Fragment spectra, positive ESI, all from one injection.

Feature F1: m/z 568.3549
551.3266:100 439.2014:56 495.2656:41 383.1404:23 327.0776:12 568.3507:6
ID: Likely formula C34H47O4P ([M+NH4]+, ion C34H51NO4P+). (p = 0.90). tR 5.6 min.
Ranked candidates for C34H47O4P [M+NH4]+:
  0.22 bis(2,4-ditert-butylphenyl) phenyl phosphate, CC(C)(C)c1ccc(OP(=O)(Oc2ccccc2)Oc2ccc(C(C)(C)C)cc2C(C)(C)C)c(C(C)(C)C)c1
  0.12 CC(C)(C)c1ccc(OP(=O)(Oc2ccc(C(C)(C)C)cc2)Oc2ccc(C(C)(C)C)cc2C(C)(C)C)cc1 (in silico)
  0.66 not listed
Annotated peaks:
  m/z 568.3507 C34H51NO4P+ (precursor)
  m/z 551.3266 C34H48O4P+
  m/z 495.2656 C30H40O4P+
  m/z 439.2014 C26H32O4P+
  m/z 383.1404 C22H24O4P+
  m/z 327.0776 C18H16O4P+

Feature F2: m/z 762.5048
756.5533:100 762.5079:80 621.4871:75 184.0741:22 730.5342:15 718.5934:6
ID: Best ion formula, uncertain: C43H73NO8P+. tR 5.7 min.

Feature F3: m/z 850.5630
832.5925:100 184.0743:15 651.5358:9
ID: Best ion formula, uncertain: C47H81NO10P+. A better scan would help confirm this. Much of the strong signal is not assigned to this ion. tR 5.9 min.

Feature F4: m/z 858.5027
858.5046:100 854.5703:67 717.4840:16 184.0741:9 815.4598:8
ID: Best ion formula, uncertain: C49H74NNaO8P+. tR 5.7 min.

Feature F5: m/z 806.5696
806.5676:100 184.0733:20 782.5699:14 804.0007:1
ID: Likely formula C46H80NO8P ([M+H]+, ion C46H81NO8P+). Likely class: Glycerophospholipids. (p = 0.84). tR 5.9 min.
Annotated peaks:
  m/z 806.5676 C46H81NO8P+ (precursor)
  m/z 184.0733 C5H15NO4P+

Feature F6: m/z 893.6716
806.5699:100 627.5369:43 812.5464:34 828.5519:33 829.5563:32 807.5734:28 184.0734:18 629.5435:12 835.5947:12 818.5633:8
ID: A weak lead: PE 46:6, C51H90NO8P, [M+NH4]+. (p = 0.58). tR 6.1 min.
Annotated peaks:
  m/z 835.5947 C47H84N2O8P+
  m/z 806.5699 C46H81NO8P+
  m/z 184.0734 C5H15NO4P+

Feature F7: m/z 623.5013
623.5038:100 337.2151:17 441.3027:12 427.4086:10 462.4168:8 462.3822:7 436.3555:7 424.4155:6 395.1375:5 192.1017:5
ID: No confident formula. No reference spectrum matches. tR 5.2 min.

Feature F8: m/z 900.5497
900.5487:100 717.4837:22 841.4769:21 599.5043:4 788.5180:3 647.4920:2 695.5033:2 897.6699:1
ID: Probably PC 44:12, C52H80NO8P, as [M+Na]+. (p = 0.74). tR 5.5 min.
Annotated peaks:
  m/z 900.5487 C52H80NNaO8P+ (precursor)
  m/z 841.4769 C49H71NaO8P+

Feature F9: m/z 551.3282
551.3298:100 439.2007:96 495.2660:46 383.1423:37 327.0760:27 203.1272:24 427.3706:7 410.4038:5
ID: Tentatively bis(2,4-ditert-butylphenyl) phenyl phosphate, CC(C)(C)c1ccc(OP(=O)(Oc2ccccc2)Oc2ccc(C(C)(C)C)cc2C(C)(C)C)c(C(C)(C)C)c1 (C34H47O4P, [M+H]+). Likely class: Organic phosphoric acids and derivatives. (p = 0.54). tR 5.6 min.
Ranked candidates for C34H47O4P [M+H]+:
  0.54 bis(2,4-ditert-butylphenyl) phenyl phosphate, CC(C)(C)c1ccc(OP(=O)(Oc2ccccc2)Oc2ccc(C(C)(C)C)cc2C(C)(C)C)c(C(C)(C)C)c1
  0.46 not listed
Annotated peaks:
  m/z 551.3298 C34H48O4P+ (precursor)
  m/z 495.2660 C30H40O4P+
  m/z 439.2007 C26H32O4P+
  m/z 383.1423 C22H24O4P+
  m/z 327.0760 C18H16O4P+

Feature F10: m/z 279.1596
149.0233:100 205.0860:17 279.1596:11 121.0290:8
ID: Tentatively Dibutyl phthalate, CCCCOC(=O)c1ccccc1C(=O)OCCCC or a related isomer (C16H22O4, [M+H]+). Likely class: Benzene and substituted derivatives. (p = 0.52). tR 5.3 min.
Ranked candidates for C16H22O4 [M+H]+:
  0.34 Dibutyl phthalate, CCCCOC(=O)c1ccccc1C(=O)OCCCC
  0.09 Octyl hydrogen phthalate, CCCCCCCCOC(=O)c1ccccc1C(=O)O
  0.08 Butyl isobutyl phthalate, CCCCOC(=O)c1ccccc1C(=O)OCC(C)C
  0.06 Diisobutyl phthalate, CC(C)COC(=O)c1ccccc1C(=O)OCC(C)C
  0.43 not listed
Annotated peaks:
  m/z 279.1596 C16H23O4+ (precursor)
  m/z 205.0860 C12H13O3+
  m/z 149.0233 C8H5O3+
  m/z 121.0290 C7H5O2+

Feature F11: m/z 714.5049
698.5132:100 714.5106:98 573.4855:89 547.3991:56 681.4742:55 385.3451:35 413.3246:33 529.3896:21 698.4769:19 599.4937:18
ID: Best ion formula, uncertain: C39H73NO8P+. Likely class: Glycerophospholipids. (p = 0.74). tR 5.8 min.
Annotated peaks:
  m/z 714.5106 C39H73NO8P+ (precursor)
  m/z 698.4769 C38H69NO8P+
  m/z 573.4855 C37H65O4+
  m/z 529.3896 C26H58O8P+
  m/z 413.3246 C24H45O5+
  m/z 385.3451 C27H45O+

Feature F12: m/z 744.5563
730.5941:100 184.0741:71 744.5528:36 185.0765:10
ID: Composition C41H79NO8P+; not identified further. tR 5.9 min.

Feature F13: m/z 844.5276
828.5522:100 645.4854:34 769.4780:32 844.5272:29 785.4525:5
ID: Best ion formula, uncertain: C46H80KNO8P+. This ion alone may not settle the call. Much of the strong signal is not assigned to this ion. tR 6.0 min.

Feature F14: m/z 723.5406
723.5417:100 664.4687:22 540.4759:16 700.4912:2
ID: A weak lead: SM 34:2;O2, C39H77N2O6P, [M+Na]+. (p = 0.55). tR 5.2 min.
Annotated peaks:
  m/z 723.5417 C39H77N2NaO6P+ (precursor)
  m/z 664.4687 C36H68NNaO6P+

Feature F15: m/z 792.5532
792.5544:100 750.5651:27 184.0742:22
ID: Best ion formula, uncertain: C45H79NO8P+. tR 5.7 min.

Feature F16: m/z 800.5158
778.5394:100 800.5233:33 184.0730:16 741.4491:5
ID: Best ion formula, uncertain: C44H76NNaO8P+. Much of the strong signal is not assigned to this ion. tR 5.4 min.

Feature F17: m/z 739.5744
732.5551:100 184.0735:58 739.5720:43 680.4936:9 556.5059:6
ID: Best ion formula, uncertain: C40H81N2NaO6P+. tR 6.1 min.

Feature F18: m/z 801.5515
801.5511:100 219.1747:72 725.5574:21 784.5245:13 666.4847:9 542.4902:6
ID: Tentatively Irganox 3114, CC(C)(C)c1cc(Cn2c(=O)n(Cc3cc(C(C)(C)C)c(O)c(C(C)(C)C)c3)c(=O)n(Cc3cc(C(C)(C)C)c(O)c(C(C)(C)C)c3)c2=O)cc(C(C)(C)C)c1O (C48H69N3O6, [M+NH4]+). Likely class: Benzene and substituted derivatives. (p = 0.62). tR 5.8 min.
Ranked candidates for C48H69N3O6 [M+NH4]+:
  0.62 Irganox 3114, CC(C)(C)c1cc(Cn2c(=O)n(Cc3cc(C(C)(C)C)c(O)c(C(C)(C)C)c3)c(=O)n(Cc3cc(C(C)(C)C)c(O)c(C(C)(C)C)c3)c2=O)cc(C(C)(C)C)c1O
  0.38 not listed
Annotated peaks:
  m/z 801.5511 C48H73N4O6+ (precursor)
  m/z 784.5245 C48H70N3O6+
  m/z 219.1747 C15H23O+

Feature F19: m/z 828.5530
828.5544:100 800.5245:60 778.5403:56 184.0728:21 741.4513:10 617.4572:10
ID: Best ion formula, uncertain: C48H79NO8P+. (p = 0.70). tR 5.4 min.
Annotated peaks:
  m/z 828.5544 C48H79NO8P+ (precursor)
  m/z 800.5245 C46H75NO8P+
  m/z 778.5403 C44H77NO8P+
  m/z 741.4513 C43H66O8P+
  m/z 184.0728 C5H15NO4P+

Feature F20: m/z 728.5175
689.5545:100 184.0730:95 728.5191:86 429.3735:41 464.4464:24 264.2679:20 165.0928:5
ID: Best ion formula, uncertain: C40H75NO8P+. A better scan would help confirm this. (p = 0.64). tR 5.5 min.
Annotated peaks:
  m/z 728.5191 C40H75NO8P+ (precursor)
  m/z 464.4464 C30H58NO2+
  m/z 429.3735 C29H49O2+
  m/z 264.2679 C18H34N+
  m/z 184.0730 C5H15NO4P+

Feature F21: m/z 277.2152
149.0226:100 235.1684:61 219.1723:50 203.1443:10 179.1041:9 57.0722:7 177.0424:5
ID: Composition C18H29O2+; not identified further. A better scan would help confirm this. tR 5.3 min.

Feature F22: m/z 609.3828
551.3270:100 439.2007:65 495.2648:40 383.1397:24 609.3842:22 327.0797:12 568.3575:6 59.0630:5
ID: Best ion formula, uncertain: C36H54N2O4P+. This ion alone may not settle the call. (p = 0.84). tR 5.6 min.
Annotated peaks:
  m/z 609.3842 C36H54N2O4P+ (precursor)
  m/z 568.3575 C34H51NO4P+
  m/z 551.3270 C34H48O4P+
  m/z 495.2648 C30H40O4P+
  m/z 439.2007 C26H32O4P+
  m/z 383.1397 C22H24O4P+

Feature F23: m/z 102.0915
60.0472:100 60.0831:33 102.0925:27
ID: Best ion formula, uncertain: C5H12NO+. Much of the strong signal is not assigned to this ion. tR 5.2 min.

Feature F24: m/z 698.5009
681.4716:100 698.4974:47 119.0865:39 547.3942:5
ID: Best ion formula, uncertain: C42H68NO7+. (p = 0.58). tR 6.1 min.
Ranked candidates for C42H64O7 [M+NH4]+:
  0.14 CCCCCCCCCCCCCCCCCC(=O)OCC(O)C1OC(c2ccc(C)c(C)c2)OC2COC(c3ccc(C)c(C)c3)OC21
  0.86 not listed
Annotated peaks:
  m/z 698.4974 C42H68NO7+ (precursor)
  m/z 681.4716 C42H65O7+
  m/z 119.0865 C9H11+

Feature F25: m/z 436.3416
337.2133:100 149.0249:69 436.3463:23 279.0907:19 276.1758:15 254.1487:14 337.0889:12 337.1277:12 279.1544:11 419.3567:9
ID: Best ion formula, uncertain: C26H46NO4+. The call may need more than this one scan. Much of the strong signal is not assigned to this ion. tR 5.2 min.

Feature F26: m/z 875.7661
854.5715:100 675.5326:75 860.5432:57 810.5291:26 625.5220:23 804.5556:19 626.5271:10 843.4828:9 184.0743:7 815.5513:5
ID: Best ion formula, uncertain: C50H103N2O9+. A better scan would help confirm this. Much of the strong signal is not assigned to this ion. tR 5.5 min.

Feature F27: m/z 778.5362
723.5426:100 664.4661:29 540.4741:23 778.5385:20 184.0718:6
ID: Best ion formula, uncertain: C44H77NO8P+. Much of the strong signal is not assigned to this ion. tR 5.2 min.

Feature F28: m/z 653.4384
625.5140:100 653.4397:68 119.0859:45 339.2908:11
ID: Best ion formula, uncertain: C40H61O7+. This ion alone may not settle the call. tR 5.4 min.

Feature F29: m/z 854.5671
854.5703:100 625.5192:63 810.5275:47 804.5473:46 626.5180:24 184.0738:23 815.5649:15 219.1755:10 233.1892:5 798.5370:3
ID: Best ion formula, uncertain: C50H81NO8P+. A better scan would help confirm this. (p = 0.77). tR 5.5 min.
Annotated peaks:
  m/z 854.5703 C50H81NO8P+ (precursor)
  m/z 815.5649 C48H80O8P+
  m/z 233.1892 C16H25O+
  m/z 219.1755 C15H23O+
  m/z 184.0738 C5H15NO4P+

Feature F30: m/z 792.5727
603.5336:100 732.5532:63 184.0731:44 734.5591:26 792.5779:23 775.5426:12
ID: Best ion formula, uncertain: C42H83NO10P+. A better scan would help confirm this. (p = 0.69). tR 6.0 min.
Annotated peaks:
  m/z 792.5779 C42H83NO10P+ (precursor)
  m/z 732.5532 C40H79NO8P+
  m/z 603.5336 C39H71O4+
  m/z 184.0731 C5H15NO4P+

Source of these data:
Organism or sample type: Mus musculus
This injection: genotype: wild type; time: 1 year old; material: retinal tissue
Data set: Metabolomics Workbench ST000682 - GNPS - Retinal tissue knockout to study efflux of cholesterol (AGCA1/G1 double KO - TY and LysM cre) - part II
